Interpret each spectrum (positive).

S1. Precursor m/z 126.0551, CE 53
[53.039,1] C4H5+ (loss of C2H3NO2);[56.050,1] C3H6N+ (loss of C3H2O2);[67.018,2] C4H3O+ (loss of C2H5NO);[70.065,1] C4H8N+ (loss of C2O2);[71.049,1] C4H7O+ (loss of C2HNO);[79.054,1];
[80.050,3] C5H6N+ (loss of CH2O2);[81.034,3] C5H5O+ (loss of CH3NO);[81.045,3];[81.070,1];[82.029,1] C4H4NO+ (loss of C2H4O);[83.050,1];
[83.061,3];[84.045,2] C4H6NO+ (loss of C2H2O);[96.045,1] C5H6NO+ (loss of CH2O);[98.060,1] C5H8NO+ (loss of CO);[108.045,2] C6H6NO+ (loss of H2O);[108.056,2];
[109.040,5];[126.055,100] precursor
Assignment: C6H8NO2+; most likely C6H7NO2 as [M+H]+. No structure assigned. Retention 9.9 min.

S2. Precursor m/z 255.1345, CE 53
[56.050,4];[65.039,3];[67.054,7] C5H7+;[68.050,4];[70.065,4];[80.050,7] C5H6N+;
[82.065,10] C5H8N+;[84.081,33] C5H10N+;[91.054,5] C7H7+;[94.065,15] C6H8N+;[96.081,4] C6H10N+;[106.065,4] C7H8N+;
[118.065,6] C8H8N+;[120.081,7] C8H10N+;[131.072,4];[132.081,9] C9H10N+;[133.089,4];[134.097,17] C9H12N+;
[146.097,6] C10H12N+;[148.112,76] C10H14N+;[149.116,8];[150.092,3];[158.097,12] C11H12N+ (loss of CH7NO4);[163.123,3];
[175.123,100] C11H15N2+ (loss of CH4O4);[176.107,7] C11H14NO+ (loss of CH5NO3);[176.126,13];[191.118,3];[192.066,5] C10H10NO3+ (loss of C2H9NO);[192.103,6] C11H14NO2+ (loss of CH5NO2);
[197.129,4] C10H17N2O2+ (loss of C2H2O2);[209.129,6] C11H17N2O2+ (loss of CH2O2);[219.113,9] C12H15N2O2+ (loss of 2 H2O);[237.124,16] C12H17N2O3+ (loss of H2O);[238.071,6];[255.133,19] precursor
Assignment: Tentatively pyrraline, NC(CCCCn1c(C=O)ccc1CO)C(=O)O (C12H18N2O4, [M+H]+). Retention 9.9 min.
Possible structures for C12H18N2O4 [M+H]+ (probability): pyrraline, NC(CCCCn1c(C=O)ccc1CO)C(=O)O: 68%; NC(CCCCc1cc(CO)[nH]c1C=O)C(=O)O: 4%; other: 28%

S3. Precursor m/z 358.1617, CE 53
[56.050,8] C3H6N+;[65.039,6] C5H5+;[67.054,10] C5H7+;[68.050,10] C4H6N+;[69.034,6] C4H5O+;[70.065,69] C4H8N+;
[72.081,14] C4H10N+;[79.054,6] C6H7+;[80.050,8] C5H6N+;[81.034,11] C5H5O+;[82.065,10] C5H8N+;[84.045,9] C4H6NO+;
[84.081,100] C5H10N+;[86.097,23] C5H12N+;[91.054,9] C7H7+;[94.065,7] C6H8N+;[95.050,7] C6H7O+;[95.060,6] C5H7N2+;
[110.071,7] C5H8N3+;[116.071,18] C5H10NO2+;[120.081,14] C8H10N+;[129.103,25] C6H13N2O+;[130.087,12] C6H12NO2+;[147.113,9] C6H15N2O2+;
[156.080,6] C11H10N+;[156.102,6] C8H14NO2+;[166.086,9] C9H12NO2+;[183.113,7] C9H15N2O2+;[193.098,12] C10H13N2O2+;[210.125,7];
[261.127,10];[268.130,9] C12H18N3O4+ (loss of C3H6O3);[298.140,11] C13H20N3O5+ (loss of C2H4O2);[340.145,10];[341.178,7];[358.160,80] precursor
Assignment: Tentative composition C15H24N3O7+. The call may need more than this one scan. The spectrum may be mixed. Retention 9.9 min.

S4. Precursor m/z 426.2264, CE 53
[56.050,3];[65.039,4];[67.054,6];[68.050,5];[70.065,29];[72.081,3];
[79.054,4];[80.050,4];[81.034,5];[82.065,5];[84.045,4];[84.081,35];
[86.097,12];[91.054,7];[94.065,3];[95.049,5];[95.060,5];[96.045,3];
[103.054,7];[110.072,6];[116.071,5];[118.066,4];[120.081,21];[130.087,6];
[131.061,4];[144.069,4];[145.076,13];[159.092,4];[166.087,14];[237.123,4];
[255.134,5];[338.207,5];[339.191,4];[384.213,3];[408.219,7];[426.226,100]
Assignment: Fragments with one fitting formula: 159.092 C10H11N2+, 145.076 C9H9N2+, 131.061 C8H7N2+, 130.087 C6H12NO2+, 120.081 C8H10N+, 118.066 C8H8N+, 116.071 C5H10NO2+, 110.072 C5H8N3+, 103.054 C8H7+, 96.045 C5H6NO+, 95.060 C5H7N2+, 95.049 C6H7O+, 94.065 C6H8N+, 91.054 C7H7+, 86.097 C5H12N+, 84.081 C5H10N+, 84.045 C4H6NO+, 82.065 C5H8N+, 81.034 C5H5O+, 80.050 C5H6N+, 79.054 C6H7+, 72.081 C4H10N+, 70.065 C4H8N+, 68.050 C4H6N+, 67.054 C5H7+, 65.039 C5H5+, 56.050 C3H6N+. Retention 10.0 min.

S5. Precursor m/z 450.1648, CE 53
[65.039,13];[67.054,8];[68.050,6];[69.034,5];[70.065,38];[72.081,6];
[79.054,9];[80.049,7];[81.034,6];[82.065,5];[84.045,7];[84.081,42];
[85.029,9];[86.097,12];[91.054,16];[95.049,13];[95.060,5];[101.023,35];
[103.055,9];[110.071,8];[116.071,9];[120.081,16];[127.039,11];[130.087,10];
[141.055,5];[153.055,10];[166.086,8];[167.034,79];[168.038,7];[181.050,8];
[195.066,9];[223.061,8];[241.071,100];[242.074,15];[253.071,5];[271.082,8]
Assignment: Candidate ion formulas, none certain: C17H29N3O9P+ 0.20. Fragments with one fitting formula: 153.055 C8H9O3+, 141.055 C7H9O3+, 130.087 C6H12NO2+, 127.039 C6H7O3+, 120.081 C8H10N+, 116.071 C5H10NO2+, 110.071 C5H8N3+, 103.055 C8H7+, 101.023 C4H5O3+, 95.060 C5H7N2+, 95.049 C6H7O+, 91.054 C7H7+, 86.097 C5H12N+, 85.029 C4H5O2+, 84.081 C5H10N+, 84.045 C4H6NO+, 82.065 C5H8N+, 81.034 C5H5O+, 80.049 C5H6N+, 79.054 C6H7+, 72.081 C4H10N+, 70.065 C4H8N+, 69.034 C4H5O+, 68.050 C4H6N+, 67.054 C5H7+, 65.039 C5H5+. Retention 10.0 min.

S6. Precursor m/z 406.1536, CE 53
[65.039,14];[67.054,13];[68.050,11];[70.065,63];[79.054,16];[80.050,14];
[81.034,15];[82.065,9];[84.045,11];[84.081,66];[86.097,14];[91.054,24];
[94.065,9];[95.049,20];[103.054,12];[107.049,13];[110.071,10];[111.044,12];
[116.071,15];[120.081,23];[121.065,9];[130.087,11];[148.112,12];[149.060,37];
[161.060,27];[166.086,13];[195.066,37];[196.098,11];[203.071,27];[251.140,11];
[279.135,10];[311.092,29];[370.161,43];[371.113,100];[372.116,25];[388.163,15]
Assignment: Fragments with one fitting formula: 148.112 C10H14N+, 130.087 C6H12NO2+, 121.065 C8H9O+, 120.081 C8H10N+, 116.071 C5H10NO2+, 111.044 C6H7O2+, 110.071 C5H8N3+, 107.049 C7H7O+, 103.054 C8H7+, 95.049 C6H7O+, 94.065 C6H8N+, 91.054 C7H7+, 86.097 C5H12N+, 84.081 C5H10N+, 84.045 C4H6NO+, 82.065 C5H8N+, 81.034 C5H5O+, 80.050 C5H6N+, 79.054 C6H7+, 70.065 C4H8N+, 68.050 C4H6N+, 67.054 C5H7+, 65.039 C5H5+. The spectrum may be mixed. Retention 10.0 min.

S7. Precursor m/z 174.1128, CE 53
[58.065,12] C3H8N+;[68.050,25] C4H6N+;[69.034,11] C4H5O+;[70.065,45] C4H8N+;[72.081,7] C4H10N+;[79.054,9] C6H7+ (loss of C2H9NO3);
[81.034,13] C5H5O+ (loss of C3H11NO2);[82.065,31] C5H8N+ (loss of C3H8O3);[83.049,7] C5H7O+ (loss of C3H9NO2);[84.045,31] C4H6NO+ (loss of C4H10O2);[86.060,22] C4H8NO+ (loss of C4H8O2);[94.065,10] C6H8N+ (loss of C2H8O3);
[95.061,7];[96.068,12];[100.076,7] C5H10NO+ (loss of C3H6O2);[104.071,7] C4H10NO2+ (loss of C4H6O);[110.060,35] C6H8NO+ (loss of C2H8O2);[110.078,10];
[110.097,19] C7H12N+ (loss of CH2O2 + H2O);[111.044,12] C6H7O2+ (loss of C2H9NO);[112.040,12] C5H6NO2+ (loss of C3H10O);[114.055,17] C5H8NO2+ (loss of C3H8O);[126.055,8] C6H8NO2+ (loss of C2H8O);[128.071,96] C6H10NO2+ (loss of C2H6O);
[128.100,19];[128.109,60];[130.050,7] C5H8NO3+ (loss of C3H8);[132.066,10] C5H10NO3+ (loss of C3H6);[138.055,17];[139.076,9] C8H11O2+ (loss of H2O + NH3);
[148.112,34];[156.066,100];[156.102,31] C8H14NO2+ (loss of H2O);[157.070,9];[158.097,10];[174.113,60] precursor
Assignment: C8H16NO3+; most likely C8H15NO3 as [M+H]+. No structure assigned. Likely class: Carboxylic acids and derivatives. The spectrum may be mixed. Retention 10.0 min.

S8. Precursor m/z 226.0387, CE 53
[56.050,5] C3H6N+;[67.054,4];[70.065,67] C4H8N+;[79.054,4];[80.050,4];[84.044,77] C4H6NO+;
[84.081,12] C5H10N+;[91.054,5];[94.065,3];[95.049,3];[96.044,10] C5H6NO+;[100.112,45];
[106.065,5];[116.071,100] C5H10NO2+;[122.060,4];[126.055,3];[127.039,32] C6H7O3+ (loss of H5NO3S);[129.055,6] C6H9O3+ (loss of H3NO3S);
[134.060,5];[145.050,18] C6H9O4+ (loss of H3NO2S);[146.061,3];[160.076,3];[162.091,3];[181.097,15];
[190.087,5];[208.096,6];[209.012,14] C6H9O6S+ (loss of NH3);[209.092,15];[209.165,10]
Assignment: Tentative composition C6H12NO6S+. The spectrum may be mixed. Retention 10.0 min.

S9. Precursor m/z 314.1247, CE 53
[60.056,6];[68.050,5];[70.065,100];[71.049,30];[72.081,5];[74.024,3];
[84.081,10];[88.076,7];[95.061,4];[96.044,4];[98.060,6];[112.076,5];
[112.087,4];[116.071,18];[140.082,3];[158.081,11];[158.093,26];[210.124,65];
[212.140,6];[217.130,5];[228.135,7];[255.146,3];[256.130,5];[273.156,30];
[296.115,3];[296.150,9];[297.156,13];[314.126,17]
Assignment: Fragments with one fitting formula: 158.093 C6H12N3O2+, 158.081 C7H12NO3+, 116.071 C5H10NO2+, 112.076 C6H10NO+, 98.060 C5H8NO+, 88.076 C4H10NO+, 84.081 C5H10N+, 71.049 C4H7O+, 70.065 C4H8N+. The spectrum may be mixed. Retention 10.0 min.

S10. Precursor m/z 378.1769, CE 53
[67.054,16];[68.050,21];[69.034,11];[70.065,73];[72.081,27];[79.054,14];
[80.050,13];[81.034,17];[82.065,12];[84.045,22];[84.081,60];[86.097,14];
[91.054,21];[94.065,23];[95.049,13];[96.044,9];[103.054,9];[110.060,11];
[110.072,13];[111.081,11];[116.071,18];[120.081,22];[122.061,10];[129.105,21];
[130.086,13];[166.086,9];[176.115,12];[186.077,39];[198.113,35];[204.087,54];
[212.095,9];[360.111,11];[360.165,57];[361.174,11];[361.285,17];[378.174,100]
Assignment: Candidate ion formulas, none certain: C16H28NO9+ 0.93. If right, neutral C16H27NO9, [M+H]+. Assuming C16H28NO9+: main product ions: 360.165 C16H26NO8+, 204.087 C8H14NO5+, 198.113 C10H16NO3+, 186.077 C8H12NO4+, 166.086 C9H12NO2+, 130.086 C6H12NO2+, 122.061 C7H8NO+, 120.081 C8H10N+, 116.071 C5H10NO2+, 111.081 C7H11O+, 110.060 C6H8NO+, 103.054 C8H7+, 96.044 C5H6NO+, 95.049 C6H7O+, 94.065 C6H8N+, 91.054 C7H7+, 86.097 C5H12N+, 84.081 C5H10N+, 84.045 C4H6NO+, 82.065 C5H8N+, 81.034 C5H5O+, 80.050 C5H6N+, 79.054 C6H7+, 72.081 C4H10N+, 70.065 C4H8N+, 69.034 C4H5O+, 68.050 C4H6N+, 67.054 C5H7+. Precursor loses H2O to 360.165, C6H12O6 to 198.113. The spectrum may be mixed. Retention 10.0 min.

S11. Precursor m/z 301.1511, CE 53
[68.050,8] C4H6N+;[69.034,4] C4H5O+;[70.065,45] C4H8N+;[72.081,6] C4H10N+;[74.060,5] C3H8NO+;[79.054,5] C6H7+;
[80.050,5] C5H6N+;[81.034,4] C5H5O+;[81.045,26] C4H5N2+;[82.065,6] C5H8N+;[84.081,15] C5H10N+;[86.060,5] C4H8NO+;
[86.097,5] C5H12N+;[91.054,5] C7H7+;[95.060,5] C5H7N2+;[96.044,5] C5H6NO+;[103.054,7] C8H7+;[110.060,5] C6H8NO+;
[110.071,6] C5H8N3+;[114.055,5] C5H8NO2+;[114.066,6] C4H8N3O+;[116.071,10] C5H10NO2+;[120.081,16] C8H10N+;[122.071,45] C6H8N3+;
[126.092,7] C7H12NO+;[132.066,8] C5H10NO3+;[137.046,33] C5H5N4O+;[139.098,9] C6H11N4+;[144.077,6] C5H10N3O2+;[158.093,7] C6H12N3O2+;
[166.086,11] C9H12NO2+;[196.109,11] C9H14N3O2+;[199.108,15] C9H15N2O3+;[259.140,5] C10H19N4O4+ (loss of C2H2O);[283.141,11] C12H19N4O4+ (loss of H2O);[301.150,100] precursor
Assignment: C12H21N4O5+; most likely C12H20N4O5 as [M+H]+. No structure assigned. Likely class: Carboxylic acids and derivatives. This scan alone may not settle the call. Retention 10.1 min.

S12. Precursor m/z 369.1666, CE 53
[56.050,3];[67.054,4] C5H7+;[68.050,19] C4H6N+;[70.065,15] C4H8N+;[79.054,6] C6H7+;[80.050,3];
[81.034,4] C5H5O+;[82.065,5] C5H8N+;[84.045,30] C4H6NO+;[84.081,18] C5H10N+;[91.054,6] C7H7+;[94.065,7] C6H8N+;
[95.049,6] C6H7O+;[95.060,3];[96.045,4];[103.054,19] C8H7+;[114.055,10] C5H8NO2+;[120.081,41] C8H10N+;
[121.084,3];[130.050,15] C5H8NO3+;[130.086,3];[140.071,5] C7H10NO2+;[142.050,16] C6H8NO3+;[166.087,22] C9H12NO2+;
[168.066,3];[186.077,71] C8H12NO4+;[187.080,7];[204.087,100] C8H14NO5+;[205.091,8];[206.082,4];
[351.158,3];[352.147,7];[369.170,11] precursor
Assignment: Tentative composition C17H25N2O7+. The call may need more than this one scan. Retention 10.1 min.

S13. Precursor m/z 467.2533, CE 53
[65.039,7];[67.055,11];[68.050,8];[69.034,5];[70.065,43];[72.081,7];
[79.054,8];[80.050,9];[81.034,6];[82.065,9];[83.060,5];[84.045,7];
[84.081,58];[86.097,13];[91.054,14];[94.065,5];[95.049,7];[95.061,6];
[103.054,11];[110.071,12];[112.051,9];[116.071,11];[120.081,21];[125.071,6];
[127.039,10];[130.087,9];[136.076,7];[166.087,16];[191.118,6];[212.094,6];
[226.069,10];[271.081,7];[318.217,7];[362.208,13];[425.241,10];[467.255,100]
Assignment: Fragments with one fitting formula: 166.087 C9H12NO2+, 136.076 C8H10NO+, 130.087 C6H12NO2+, 127.039 C6H7O3+, 125.071 C6H9N2O+, 120.081 C8H10N+, 116.071 C5H10NO2+, 112.051 C4H6N3O+, 110.071 C5H8N3+, 103.054 C8H7+, 95.061 C5H7N2+, 95.049 C6H7O+, 94.065 C6H8N+, 91.054 C7H7+, 86.097 C5H12N+, 84.081 C5H10N+, 84.045 C4H6NO+, 83.060 C4H7N2+, 82.065 C5H8N+, 81.034 C5H5O+, 80.050 C5H6N+, 79.054 C6H7+, 72.081 C4H10N+, 70.065 C4H8N+, 69.034 C4H5O+, 68.050 C4H6N+, 67.055 C5H7+, 65.039 C5H5+. Retention 10.1 min.

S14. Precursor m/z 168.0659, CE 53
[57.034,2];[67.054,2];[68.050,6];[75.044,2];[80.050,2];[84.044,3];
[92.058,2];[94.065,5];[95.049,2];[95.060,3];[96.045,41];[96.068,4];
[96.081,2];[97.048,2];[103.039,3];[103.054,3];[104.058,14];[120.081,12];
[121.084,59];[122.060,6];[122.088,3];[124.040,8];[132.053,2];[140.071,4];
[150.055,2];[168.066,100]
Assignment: Ion formula C8H10NO3+; adduct and structure open. Retention 10.1 min.

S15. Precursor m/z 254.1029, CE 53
[67.054,7] C5H7+;[70.065,4] C4H8N+;[80.050,6] C5H6N+;[82.065,10] C5H8N+;[84.081,29] C5H10N+;[91.054,4] C7H7+;
[94.065,15] C6H8N+;[96.081,4];[106.065,4];[110.071,5];[118.065,4] C8H8N+;[120.081,7] C8H10N+;
[132.081,8] C9H10N+;[133.089,4];[134.097,4] C9H12N+;[146.072,4];[146.096,4];[148.076,4] C9H10NO+;
[148.112,77] C10H14N+;[150.092,6] C9H12NO+;[150.103,4];[158.097,12] C11H12N+ (loss of CH4O5);[162.091,3];[163.123,4];
[175.123,100];[176.107,8] C11H14NO+ (loss of CH2O4);[213.122,4];[219.114,11];[236.103,4];[237.123,17];
[254.103,28] precursor
Assignment: Ion formula C12H16NO5+; adduct and structure open. This ion alone may not settle the call. Retention 10.1 min.

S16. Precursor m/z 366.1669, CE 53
[67.054,6] C5H7+;[68.050,67] C4H6N+;[69.034,5] C4H5O+;[70.065,30] C4H8N+;[80.050,8] C5H6N+;[81.034,10] C5H5O+;
[82.065,5] C5H8N+;[84.045,40] C4H6NO+;[84.081,35] C5H10N+;[86.097,5] C5H12N+;[91.054,6] C7H7+;[95.061,8] C5H7N2+;
[96.045,18] C5H6NO+;[109.076,6] C6H9N2+;[110.060,6] C6H8NO+;[111.044,8] C6H7O2+;[112.051,11] C4H6N3O+;[114.055,47] C5H8NO2+;
[120.081,7] C8H10N+;[126.055,6] C6H8NO2+;[130.087,6] C6H12NO2+;[134.097,7] C9H12N+;[138.055,29] C7H8NO2+;[142.050,100] C6H8NO3+;
[143.053,7];[156.077,7] C6H10N3O2+;[168.066,11] C8H10NO3+;[170.045,17] C7H8NO4+;[303.133,10];[320.161,23] C16H22N3O4+ (loss of CH2O2);
[321.161,5];[329.135,30];[330.137,6];[347.144,10];[349.150,27];[366.166,63] precursor
Assignment: Tentative composition C17H24N3O6+. The call may need more than this one scan. Retention 10.1 min.

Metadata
Study organism: Mus musculus
MS platform: Thermo Q Exactive Orbitrap
This injection: chromatography: HILIC; Merck SeQuant ZIC-pHILIC (150 x 2.1mm,5um); material: Feces
Title: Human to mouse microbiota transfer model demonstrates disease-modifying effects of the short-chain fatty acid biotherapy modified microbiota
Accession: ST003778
